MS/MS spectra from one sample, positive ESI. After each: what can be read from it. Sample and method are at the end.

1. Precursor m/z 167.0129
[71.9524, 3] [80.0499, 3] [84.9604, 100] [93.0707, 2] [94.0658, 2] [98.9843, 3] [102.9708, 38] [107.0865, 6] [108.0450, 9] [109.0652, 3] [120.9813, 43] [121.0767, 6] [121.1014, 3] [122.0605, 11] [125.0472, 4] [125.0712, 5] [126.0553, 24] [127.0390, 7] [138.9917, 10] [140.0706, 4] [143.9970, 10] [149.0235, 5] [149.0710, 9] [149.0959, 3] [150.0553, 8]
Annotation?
Likely calcium adduct ion: CaC5H7N2O2+. Eluted at 1161 s.

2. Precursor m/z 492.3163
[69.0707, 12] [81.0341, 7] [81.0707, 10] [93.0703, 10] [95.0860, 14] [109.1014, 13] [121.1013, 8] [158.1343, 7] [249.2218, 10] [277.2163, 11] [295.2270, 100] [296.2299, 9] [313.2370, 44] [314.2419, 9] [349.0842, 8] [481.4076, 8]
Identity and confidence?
C24H46NO9+; most likely C24H42O9 as [M+NH4]+. No structure assigned. Eluted at 1166 s.

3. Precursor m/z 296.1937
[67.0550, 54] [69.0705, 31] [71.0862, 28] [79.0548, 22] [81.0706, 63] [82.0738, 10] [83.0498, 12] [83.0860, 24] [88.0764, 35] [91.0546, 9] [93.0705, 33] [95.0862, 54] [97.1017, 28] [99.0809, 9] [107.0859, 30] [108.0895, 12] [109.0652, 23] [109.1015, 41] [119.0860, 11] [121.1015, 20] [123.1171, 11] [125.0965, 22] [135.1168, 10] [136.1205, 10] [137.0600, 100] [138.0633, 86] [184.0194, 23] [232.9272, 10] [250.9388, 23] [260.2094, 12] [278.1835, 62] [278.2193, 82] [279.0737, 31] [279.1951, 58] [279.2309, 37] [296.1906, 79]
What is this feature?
Best ion formula, uncertain: C17H27O4+. What was isolated is the M+1 isotope of that ion. Eluted at 1162 s.

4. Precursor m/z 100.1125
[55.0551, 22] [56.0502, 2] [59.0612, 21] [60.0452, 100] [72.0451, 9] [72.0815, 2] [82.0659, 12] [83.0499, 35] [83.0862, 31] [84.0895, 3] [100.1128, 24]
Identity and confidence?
Ion formula C6H14N+; adduct and structure open. Eluted at 1162 s.

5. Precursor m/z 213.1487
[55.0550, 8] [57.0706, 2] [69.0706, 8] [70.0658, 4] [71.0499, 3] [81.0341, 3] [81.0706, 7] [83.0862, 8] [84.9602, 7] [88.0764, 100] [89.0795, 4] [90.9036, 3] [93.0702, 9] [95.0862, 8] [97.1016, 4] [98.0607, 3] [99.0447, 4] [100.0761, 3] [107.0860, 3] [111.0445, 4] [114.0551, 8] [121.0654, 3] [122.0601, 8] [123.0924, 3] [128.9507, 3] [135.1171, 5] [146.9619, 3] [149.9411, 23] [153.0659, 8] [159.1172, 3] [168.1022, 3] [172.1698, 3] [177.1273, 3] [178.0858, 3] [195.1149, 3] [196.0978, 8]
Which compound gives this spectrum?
C12H21O3+; most likely C12H20O3 as [M+H]+. No structure assigned. Some main peaks are unassigned, so the spectrum may be mixed. Eluted at 1176 s.

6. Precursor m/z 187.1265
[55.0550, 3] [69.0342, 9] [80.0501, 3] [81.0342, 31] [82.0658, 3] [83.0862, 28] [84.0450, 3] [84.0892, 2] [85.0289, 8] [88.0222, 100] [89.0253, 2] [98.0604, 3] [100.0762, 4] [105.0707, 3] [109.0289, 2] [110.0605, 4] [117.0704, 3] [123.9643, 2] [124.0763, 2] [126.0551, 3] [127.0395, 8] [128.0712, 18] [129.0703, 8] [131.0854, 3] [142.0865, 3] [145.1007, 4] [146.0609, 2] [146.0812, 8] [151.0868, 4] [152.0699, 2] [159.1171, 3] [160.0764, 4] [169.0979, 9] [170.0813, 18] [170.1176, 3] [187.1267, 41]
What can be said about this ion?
[M+H]+ of C9H18N2S; a weak lead is 3-cyclohexyl-1,1-dimethylthiourea, CN(C)C(=S)NC1CCCCC1 or something close to it. Eluted at 1169 s.
Annotated peaks: 83.0862 = C6H11+; 88.0222 = C3H6NS+ loss of C6H13N; 187.1267 = C9H19N2S+ precursor
Candidates for C9H18N2S [M+H]+, with the chance of each: 0.34 3-cyclohexyl-1,1-dimethylthiourea, CN(C)C(=S)NC1CCCCC1; 0.66 not listed

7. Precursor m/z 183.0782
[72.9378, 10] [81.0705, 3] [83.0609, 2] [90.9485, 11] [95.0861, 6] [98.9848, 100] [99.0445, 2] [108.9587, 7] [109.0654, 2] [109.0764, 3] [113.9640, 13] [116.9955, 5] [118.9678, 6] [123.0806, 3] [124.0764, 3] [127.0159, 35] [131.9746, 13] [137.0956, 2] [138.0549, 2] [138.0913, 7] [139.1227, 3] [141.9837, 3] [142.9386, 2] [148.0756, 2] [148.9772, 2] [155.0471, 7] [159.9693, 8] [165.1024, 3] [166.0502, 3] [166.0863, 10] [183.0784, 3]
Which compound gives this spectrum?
[M+H]+ of C6H15O4P; a weak lead is Triethyl phosphate, CCOP(=O)(OCC)OCC or something close to it. Eluted at 1166 s.
Annotated peaks: 98.9848 = H4O4P+ loss of C6H12; 127.0159 = C2H8O4P+ loss of C4H8; 155.0471 = C4H12O4P+ loss of C2H4; 183.0784 = C6H16O4P+ precursor
Candidates for C6H15O4P [M+H]+, with the chance of each: 0.17 Triethyl phosphate, CCOP(=O)(OCC)OCC; 0.83 not listed

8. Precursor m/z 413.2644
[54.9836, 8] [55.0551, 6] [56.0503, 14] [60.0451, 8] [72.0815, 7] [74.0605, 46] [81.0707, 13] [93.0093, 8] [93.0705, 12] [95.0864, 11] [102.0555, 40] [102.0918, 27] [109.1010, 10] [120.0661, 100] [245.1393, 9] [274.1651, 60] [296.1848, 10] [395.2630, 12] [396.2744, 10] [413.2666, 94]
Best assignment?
By mass alone: 120.0661 C4H10NO3+, 102.0918 C5H12NO+, 102.0555 C4H8NO2+, 93.0705 C7H9+, 81.0707 C6H9+, 74.0605 C3H8NO+, 72.0815 C4H10N+, 60.0451 C2H6NO+. No formula scored well. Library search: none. Eluted at 1166 s.

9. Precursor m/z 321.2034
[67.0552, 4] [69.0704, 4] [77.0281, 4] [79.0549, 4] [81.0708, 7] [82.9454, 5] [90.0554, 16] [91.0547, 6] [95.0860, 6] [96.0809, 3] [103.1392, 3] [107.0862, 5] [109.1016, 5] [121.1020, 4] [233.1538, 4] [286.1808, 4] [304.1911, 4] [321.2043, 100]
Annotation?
By mass alone: 121.1020 C9H13+, 109.1016 C8H13+, 107.0862 C8H11+, 96.0809 C6H10N+, 95.0860 C7H11+, 91.0547 C7H7+, 90.0554 C3H8NO2+, 79.0549 C6H7+, 69.0704 C5H9+. Often a marker: 91.0547 (benzyl or tropylium); isomers are possible. No formula scored well. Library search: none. Eluted at 1185 s.

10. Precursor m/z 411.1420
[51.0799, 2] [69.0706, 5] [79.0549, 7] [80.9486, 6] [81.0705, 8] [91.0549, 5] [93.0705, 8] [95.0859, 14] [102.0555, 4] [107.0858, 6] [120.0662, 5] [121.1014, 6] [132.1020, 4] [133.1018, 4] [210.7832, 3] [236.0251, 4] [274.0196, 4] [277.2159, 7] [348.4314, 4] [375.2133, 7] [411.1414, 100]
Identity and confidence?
C18H28KO8+; most likely C18H28O8 as [M+K]+. No structure assigned. This ion alone may not settle the call. Eluted at 1175 s.
Annotated peaks: 69.0706 = C5H9+; 79.0549 = C6H7+; 81.0705 = C6H9+; 91.0549 = C7H7+; 93.0705 = C7H9+; 95.0859 = C7H11+; 107.0858 = C8H11+; 121.1014 = C9H13+; 133.1018 = C10H13+; 411.1414 = C18H28KO8+ precursor

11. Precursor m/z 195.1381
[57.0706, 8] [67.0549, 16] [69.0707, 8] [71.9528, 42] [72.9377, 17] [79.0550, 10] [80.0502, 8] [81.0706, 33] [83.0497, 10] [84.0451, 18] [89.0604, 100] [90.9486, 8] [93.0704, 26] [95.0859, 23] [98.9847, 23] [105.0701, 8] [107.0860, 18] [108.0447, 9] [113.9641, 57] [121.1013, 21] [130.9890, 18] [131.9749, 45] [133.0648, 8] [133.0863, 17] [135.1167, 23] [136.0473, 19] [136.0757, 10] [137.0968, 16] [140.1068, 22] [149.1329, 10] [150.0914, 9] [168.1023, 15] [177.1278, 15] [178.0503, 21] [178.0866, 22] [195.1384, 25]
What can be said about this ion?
C12H19O2+; most likely C12H18O2 as [M+H]+. No structure assigned. Eluted at 1186 s.

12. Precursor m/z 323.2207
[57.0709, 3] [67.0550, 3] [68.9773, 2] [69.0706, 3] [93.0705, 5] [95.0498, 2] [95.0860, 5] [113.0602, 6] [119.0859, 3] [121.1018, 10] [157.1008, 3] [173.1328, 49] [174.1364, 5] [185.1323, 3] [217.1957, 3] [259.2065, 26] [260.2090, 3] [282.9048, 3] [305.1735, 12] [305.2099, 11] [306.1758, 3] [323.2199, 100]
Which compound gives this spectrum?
Losses from the precursor: H2O to 305.2099, CH2O2 + H2O to 259.2065. By mass alone: 173.1328 C13H17+, 121.1018 C9H13+, 119.0859 C9H11+, 113.0602 C6H9O2+, 95.0860 C7H11+, 93.0705 C7H9+, 69.0706 C5H9+. No formula scored well. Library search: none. Eluted at 1182 s.

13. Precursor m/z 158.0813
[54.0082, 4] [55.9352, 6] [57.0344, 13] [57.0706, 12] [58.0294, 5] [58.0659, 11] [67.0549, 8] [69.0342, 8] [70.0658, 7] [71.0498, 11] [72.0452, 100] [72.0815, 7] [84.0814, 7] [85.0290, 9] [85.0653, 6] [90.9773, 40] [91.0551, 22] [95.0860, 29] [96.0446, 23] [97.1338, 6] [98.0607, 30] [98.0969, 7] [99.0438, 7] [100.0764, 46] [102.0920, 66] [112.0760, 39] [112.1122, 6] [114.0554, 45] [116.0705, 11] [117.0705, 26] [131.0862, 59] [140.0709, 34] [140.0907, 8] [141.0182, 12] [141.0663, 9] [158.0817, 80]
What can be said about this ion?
C7H12NO3+; most likely C7H11NO3 as [M+H]+. No structure assigned. Eluted at 1159 s.
Annotated peaks: 57.0344 = C3H5O+; 57.0706 = C4H9+; 58.0294 = C2H4NO+; 58.0659 = C3H8N+; 67.0549 = C5H7+ loss of C2H5NO3; 69.0342 = C4H5O+ loss of C3H7NO2; 70.0658 = C4H8N+ loss of C3H4O3; 71.0498 = C4H7O+ loss of C3H5NO2; 72.0452 = C3H6NO+ loss of C4H6O2; 72.0815 = C4H10N+ loss of C3H2O3; 84.0814 = C5H10N+ loss of C2H2O3; 85.0290 = C4H5O2+ loss of C3H7NO; 85.0653 = C5H9O+ loss of C2H3NO2; 96.0446 = C5H6NO+ loss of C2H6O2; 98.0607 = C5H8NO+ loss of C2H4O2; 99.0438 = C5H7O2+ loss of C2H5NO; 100.0764 = C5H10NO+ loss of C2H2O2; 102.0920 = C5H12NO+ loss of C2O2; 112.0760 = C6H10NO+ loss of CH2O2; 114.0554 = C5H8NO2+ loss of C2H4O; 116.0705 = C5H10NO2+ loss of C2H2O; 140.0709 = C7H10NO2+ loss of H2O; 158.0817 = C7H12NO3+ precursor

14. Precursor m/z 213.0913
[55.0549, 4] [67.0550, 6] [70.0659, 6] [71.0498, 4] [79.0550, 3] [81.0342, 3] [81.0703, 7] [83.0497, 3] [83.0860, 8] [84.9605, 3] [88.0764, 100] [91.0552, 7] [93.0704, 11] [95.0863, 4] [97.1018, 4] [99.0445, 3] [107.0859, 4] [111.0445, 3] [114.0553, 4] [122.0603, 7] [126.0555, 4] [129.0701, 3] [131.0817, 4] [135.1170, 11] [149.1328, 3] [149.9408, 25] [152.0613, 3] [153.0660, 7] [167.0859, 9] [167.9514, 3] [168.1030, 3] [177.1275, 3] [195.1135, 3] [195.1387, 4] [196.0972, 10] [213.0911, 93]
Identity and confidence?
Best ion formula, uncertain: C14H13O2+. Eluted at 1171 s.

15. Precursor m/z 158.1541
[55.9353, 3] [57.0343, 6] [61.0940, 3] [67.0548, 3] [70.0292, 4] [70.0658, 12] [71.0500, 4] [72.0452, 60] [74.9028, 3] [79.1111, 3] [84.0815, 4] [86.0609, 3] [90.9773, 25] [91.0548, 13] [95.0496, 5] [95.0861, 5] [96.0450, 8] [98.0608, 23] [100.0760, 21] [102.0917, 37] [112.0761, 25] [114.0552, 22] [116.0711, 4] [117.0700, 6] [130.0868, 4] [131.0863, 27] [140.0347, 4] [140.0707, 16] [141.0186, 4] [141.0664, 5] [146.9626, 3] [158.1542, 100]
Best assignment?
C9H20NO+; most likely C9H19NO as [M+H]+. No structure assigned. Eluted at 1172 s.

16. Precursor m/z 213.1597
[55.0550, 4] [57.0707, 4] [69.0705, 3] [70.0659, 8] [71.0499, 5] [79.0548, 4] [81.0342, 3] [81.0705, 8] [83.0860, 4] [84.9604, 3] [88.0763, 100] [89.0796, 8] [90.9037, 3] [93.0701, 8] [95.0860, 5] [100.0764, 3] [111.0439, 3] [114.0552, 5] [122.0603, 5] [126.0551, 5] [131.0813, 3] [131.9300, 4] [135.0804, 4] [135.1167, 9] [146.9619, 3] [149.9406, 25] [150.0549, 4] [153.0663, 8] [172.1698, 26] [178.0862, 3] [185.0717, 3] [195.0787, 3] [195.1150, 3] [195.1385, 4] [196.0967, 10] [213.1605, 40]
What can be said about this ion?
Best ion formula, uncertain: C11H21N2O2+. Eluted at 1162 s.
Annotated peaks: 55.0550 = C4H7+; 57.0707 = C4H9+; 70.0659 = C4H8N+; 71.0499 = C4H7O+; 79.0548 = C6H7+; 81.0705 = C6H9+; 83.0860 = C6H11+; 88.0763 = C4H10NO+; 93.0701 = C7H9+; 95.0860 = C7H11+; 114.0552 = C5H8NO2+ loss of C6H13N; 126.0551 = C6H8NO2+ loss of C5H13N; 135.1167 = C10H15+ loss of CH6N2O2; 213.1605 = C11H21N2O2+ precursor

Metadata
Organism or sample type: Cyrtopodium glutiniferum
Instrument: Q Exactive Plus
Preparation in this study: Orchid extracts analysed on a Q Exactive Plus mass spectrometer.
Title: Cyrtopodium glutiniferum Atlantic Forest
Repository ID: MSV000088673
